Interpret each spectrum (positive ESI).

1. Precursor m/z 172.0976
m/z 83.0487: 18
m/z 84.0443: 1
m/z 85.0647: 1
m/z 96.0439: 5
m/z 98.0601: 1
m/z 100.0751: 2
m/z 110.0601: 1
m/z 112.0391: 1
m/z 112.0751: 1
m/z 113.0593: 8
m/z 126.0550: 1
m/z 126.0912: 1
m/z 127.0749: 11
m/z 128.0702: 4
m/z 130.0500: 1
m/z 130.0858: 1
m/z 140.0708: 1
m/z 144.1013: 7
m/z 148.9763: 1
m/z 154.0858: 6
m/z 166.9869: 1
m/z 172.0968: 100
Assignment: Losses from the precursor: H2O to 154.0858, CO to 144.1013, CH3NO to 127.0749. By mass alone: 154.0858 C8H12NO2+, 144.1013 C7H14NO2+, 130.0858 C6H12NO2+, 128.0702 C6H10NO2+, 127.0749 C7H11O2+, 113.0593 C6H9O2+, 112.0751 C6H10NO+, 112.0391 C5H6NO2+, 110.0601 C6H8NO+, 100.0751 C5H10NO+, 98.0601 C5H8NO+, 96.0439 C5H6NO+, 83.0487 C5H7O+. No formula scored well. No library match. It comes off at 73 s.

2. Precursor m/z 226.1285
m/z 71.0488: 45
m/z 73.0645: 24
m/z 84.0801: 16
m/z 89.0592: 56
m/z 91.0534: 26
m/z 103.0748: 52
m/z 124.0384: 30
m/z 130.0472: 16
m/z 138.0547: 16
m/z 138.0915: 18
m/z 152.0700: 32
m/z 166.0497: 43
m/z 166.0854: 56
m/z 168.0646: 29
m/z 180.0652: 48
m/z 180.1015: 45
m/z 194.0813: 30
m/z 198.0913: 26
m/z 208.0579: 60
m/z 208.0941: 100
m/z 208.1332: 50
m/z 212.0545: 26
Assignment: By mass alone: 168.0646 C8H10NO3+, 103.0748 C5H11O2+, 89.0592 C4H9O2+, 73.0645 C4H9O+. No formula scored well. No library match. It comes off at 64 s.

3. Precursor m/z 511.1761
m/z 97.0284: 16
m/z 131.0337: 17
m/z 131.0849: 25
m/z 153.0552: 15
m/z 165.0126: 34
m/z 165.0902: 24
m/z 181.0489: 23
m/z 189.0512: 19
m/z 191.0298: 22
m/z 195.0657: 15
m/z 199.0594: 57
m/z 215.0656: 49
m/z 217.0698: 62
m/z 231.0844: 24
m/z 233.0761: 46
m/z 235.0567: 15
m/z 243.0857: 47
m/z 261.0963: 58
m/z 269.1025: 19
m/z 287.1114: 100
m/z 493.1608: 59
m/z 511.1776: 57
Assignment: By mass alone: 131.0849 C10H11+, 131.0337 C5H7O4+, 97.0284 C5H5O2+. No formula scored well. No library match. It comes off at 97 s.

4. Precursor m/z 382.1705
m/z 105.0691: 18 "C8H9+"
m/z 119.0846: 14 "C9H11+"
m/z 126.0544: 51 "C6H8NO2+"
m/z 127.0382: 11 "C6H7O3+"
m/z 138.0545: 79 "C7H8NO2+"
m/z 142.0855: 13 "C7H12NO2+"
m/z 144.0650: 68 "C6H10NO3+"
m/z 160.0958: 15 "C7H14NO3+"
m/z 168.0649: 44 "C8H10NO3+"
m/z 174.1117: 14 "C8H16NO3+"
m/z 186.0757: 100 "C8H12NO4+"
m/z 190.1058: 14 "C8H16NO4+"
m/z 204.0861: 83 "C8H14NO5+"
m/z 230.1608: 12
m/z 246.1845: 26
m/z 247.1869: 31
m/z 318.0985: 17
m/z 336.1067: 22
m/z 346.0939: 14
m/z 350.1408: 23
m/z 364.1002: 46
m/z 364.1446: 16
Assignment: C15H28NO10+; most likely C15H27NO10 as [M+H]+. No structure assigned. Estimated probability 0.76. It comes off at 73 s.
Possible structures for C15H27NO10 [M+H]+ (probability): 0.10 alpha-Fucp-(1->3)-GlcpNAcOMe, COC1OC(CO)C(O)C(OC2OC(C)C(O)C(O)C2O)C1NC(C)=O; 0.04 COC1OC(CO)C(OC2OC(C)C(O)C(O)C2O)C(O)C1NC(C)=O; 0.86 other

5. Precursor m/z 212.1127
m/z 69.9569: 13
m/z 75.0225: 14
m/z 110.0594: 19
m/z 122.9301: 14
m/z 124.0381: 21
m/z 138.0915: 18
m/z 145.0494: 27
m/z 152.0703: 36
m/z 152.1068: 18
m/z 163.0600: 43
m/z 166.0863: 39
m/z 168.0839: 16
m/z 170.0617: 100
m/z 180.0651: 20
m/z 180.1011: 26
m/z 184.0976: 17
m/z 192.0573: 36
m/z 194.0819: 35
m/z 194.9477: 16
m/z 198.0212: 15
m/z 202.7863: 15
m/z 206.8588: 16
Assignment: No formula scored well. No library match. It comes off at 50 s.

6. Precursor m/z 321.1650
m/z 125.0705: 21 "C6H9N2O+"
m/z 135.0432: 14 "C8H7O2+"
m/z 144.0651: 8 "C6H10NO3+"
m/z 152.0707: 10 "C8H10NO2+"
m/z 167.0803: 10 "C8H11N2O2+"
m/z 176.0701: 10 "C10H10NO2+"
m/z 177.0654: 17
m/z 193.0968: 25 "C10H13N2O2+"
m/z 194.0808: 31 "C10H12NO3+"
m/z 195.0644: 13 "C10H11O4+"
m/z 203.0816: 12 "C11H11N2O2+"
m/z 209.0921: 15 "C10H13N2O3+"
m/z 221.0915: 8 "C11H13N2O3+"
m/z 235.1071: 100 "C12H15N2O3+ (loss of CH10O4)"
m/z 253.1176: 67 "C12H17N2O4+ (loss of CH8O3)"
m/z 271.1282: 27 "C12H19N2O5+ (loss of CH6O2)"
m/z 275.1056: 11
m/z 277.1549: 7
m/z 289.1159: 8
m/z 289.1397: 37
m/z 303.0970: 19
m/z 303.1328: 21
Assignment: C13H25N2O7+; most likely C13H24N2O7 as [M+H]+. No structure assigned. Estimated probability 0.87. It comes off at 78 s.

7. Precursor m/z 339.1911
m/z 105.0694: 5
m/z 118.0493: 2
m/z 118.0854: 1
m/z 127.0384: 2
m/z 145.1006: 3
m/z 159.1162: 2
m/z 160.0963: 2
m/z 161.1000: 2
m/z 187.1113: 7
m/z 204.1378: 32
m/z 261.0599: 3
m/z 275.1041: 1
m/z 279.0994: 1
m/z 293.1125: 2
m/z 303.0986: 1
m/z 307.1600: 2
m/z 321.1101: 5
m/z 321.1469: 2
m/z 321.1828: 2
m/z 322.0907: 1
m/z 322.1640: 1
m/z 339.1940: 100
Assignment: Ranked ion formulas (unconfirmed): C17H27N2O5+ 0.90. The first would be C17H26N2O5 as [M+H]+. Assuming C17H27N2O5+: fragment formulas: 204.1378 C13H18NO+, 187.1113 C13H15O+, 160.0963 C7H14NO3+, 159.1162 C12H15+, 145.1006 C11H13+, 127.0384 C6H7O3+, 118.0493 C4H8NO3+, 105.0694 C8H9+. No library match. It comes off at 86 s.

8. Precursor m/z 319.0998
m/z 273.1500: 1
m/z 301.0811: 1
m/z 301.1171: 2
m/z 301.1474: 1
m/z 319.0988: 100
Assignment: The ion is C11H20NaO9+. A better scan would help confirm this. It comes off at 66 s.

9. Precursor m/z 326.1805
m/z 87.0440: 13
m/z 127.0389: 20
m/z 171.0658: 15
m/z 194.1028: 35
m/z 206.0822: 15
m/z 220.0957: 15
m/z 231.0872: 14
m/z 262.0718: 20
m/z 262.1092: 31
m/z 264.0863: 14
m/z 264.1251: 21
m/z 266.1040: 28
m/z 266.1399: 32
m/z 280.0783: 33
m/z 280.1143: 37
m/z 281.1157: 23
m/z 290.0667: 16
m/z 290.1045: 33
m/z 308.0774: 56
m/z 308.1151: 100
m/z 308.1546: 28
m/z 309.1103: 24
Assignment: By mass alone: 87.0440 C4H7O2+. No formula scored well. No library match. It comes off at 104 s.

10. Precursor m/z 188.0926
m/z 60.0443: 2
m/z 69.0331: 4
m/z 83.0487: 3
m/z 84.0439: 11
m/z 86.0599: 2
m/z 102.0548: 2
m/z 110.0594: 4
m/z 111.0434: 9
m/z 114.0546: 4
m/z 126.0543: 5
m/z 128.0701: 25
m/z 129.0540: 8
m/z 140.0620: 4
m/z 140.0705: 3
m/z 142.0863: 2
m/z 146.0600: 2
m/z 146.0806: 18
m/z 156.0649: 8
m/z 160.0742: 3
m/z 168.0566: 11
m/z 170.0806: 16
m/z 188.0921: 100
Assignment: Losses from the precursor: H2O to 170.0806, CH4O to 156.0649, C2H4O2 to 128.0701. By mass alone: 170.0806 C8H12NO3+, 156.0649 C7H10NO3+, 146.0806 C6H12NO3+, 142.0863 C7H12NO2+, 140.0705 C7H10NO2+, 129.0540 C6H9O3+, 128.0701 C6H10NO2+, 126.0543 C6H8NO2+, 114.0546 C5H8NO2+, 111.0434 C6H7O2+, 110.0594 C6H8NO+, 102.0548 C4H8NO2+, 86.0599 C4H8NO+, 84.0439 C4H6NO+, 83.0487 C5H7O+, 69.0331 C4H5O+, 60.0443 C2H6NO+. No formula scored well. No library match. It comes off at 86 s.

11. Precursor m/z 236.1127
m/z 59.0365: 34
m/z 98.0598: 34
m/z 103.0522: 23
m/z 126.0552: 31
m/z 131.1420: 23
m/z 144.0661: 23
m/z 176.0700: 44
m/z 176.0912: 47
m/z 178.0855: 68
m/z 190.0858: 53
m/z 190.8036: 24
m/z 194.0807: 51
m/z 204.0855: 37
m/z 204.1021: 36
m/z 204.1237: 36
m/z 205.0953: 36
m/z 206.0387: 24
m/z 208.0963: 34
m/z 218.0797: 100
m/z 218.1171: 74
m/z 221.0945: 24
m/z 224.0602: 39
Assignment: The ion is C9H18NO6+. This ion alone may not settle the call. It comes off at 50 s.

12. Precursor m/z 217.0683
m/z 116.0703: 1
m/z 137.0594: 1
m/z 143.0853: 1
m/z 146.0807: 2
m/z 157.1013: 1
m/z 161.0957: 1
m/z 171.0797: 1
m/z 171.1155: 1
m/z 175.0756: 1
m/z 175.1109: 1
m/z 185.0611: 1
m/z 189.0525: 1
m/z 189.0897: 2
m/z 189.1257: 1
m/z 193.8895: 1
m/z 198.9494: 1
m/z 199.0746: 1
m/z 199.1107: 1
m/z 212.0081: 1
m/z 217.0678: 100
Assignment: By mass alone: 143.0853 C11H11+. No formula scored well. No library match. It comes off at 46 s.

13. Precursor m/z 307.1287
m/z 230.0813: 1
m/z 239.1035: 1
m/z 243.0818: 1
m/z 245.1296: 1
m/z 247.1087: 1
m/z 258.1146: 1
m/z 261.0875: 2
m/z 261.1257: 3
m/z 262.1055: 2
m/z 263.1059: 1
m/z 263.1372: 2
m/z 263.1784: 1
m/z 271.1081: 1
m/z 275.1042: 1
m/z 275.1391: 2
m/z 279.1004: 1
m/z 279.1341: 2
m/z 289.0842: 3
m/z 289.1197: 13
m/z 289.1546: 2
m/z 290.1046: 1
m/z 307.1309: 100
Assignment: Losses from the precursor: CO to 279.1341, C2H6O to 261.0875. No formula scored well. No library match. It comes off at 104 s.

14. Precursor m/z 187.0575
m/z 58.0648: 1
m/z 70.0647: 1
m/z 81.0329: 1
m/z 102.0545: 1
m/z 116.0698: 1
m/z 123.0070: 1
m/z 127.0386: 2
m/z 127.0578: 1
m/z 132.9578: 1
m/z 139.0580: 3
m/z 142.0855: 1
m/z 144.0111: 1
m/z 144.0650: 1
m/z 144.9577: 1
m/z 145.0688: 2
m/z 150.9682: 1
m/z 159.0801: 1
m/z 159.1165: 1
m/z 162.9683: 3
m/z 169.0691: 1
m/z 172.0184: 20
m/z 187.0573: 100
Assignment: Tentative composition C6H12NaO5+. This spectrum alone may not be enough to confirm it. It comes off at 53 s.

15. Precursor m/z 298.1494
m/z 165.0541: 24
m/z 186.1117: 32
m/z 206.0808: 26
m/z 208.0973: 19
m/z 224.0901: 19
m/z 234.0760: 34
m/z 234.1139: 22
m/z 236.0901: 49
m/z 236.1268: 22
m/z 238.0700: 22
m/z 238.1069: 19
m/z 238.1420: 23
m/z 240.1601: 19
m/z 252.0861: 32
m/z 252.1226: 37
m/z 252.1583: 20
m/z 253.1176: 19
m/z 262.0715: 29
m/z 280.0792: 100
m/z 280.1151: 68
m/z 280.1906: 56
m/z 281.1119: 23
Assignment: No formula scored well. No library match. It comes off at 109 s.

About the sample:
Source given for the study: environmental samples
Mass spectrometer: LTQ Orbitrap Elite
Material: seawater dissolved organic matter
Method: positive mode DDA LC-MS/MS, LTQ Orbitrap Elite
Extract: PPL solid-phase extraction
Setting: coastal pier, diel sampling
Study: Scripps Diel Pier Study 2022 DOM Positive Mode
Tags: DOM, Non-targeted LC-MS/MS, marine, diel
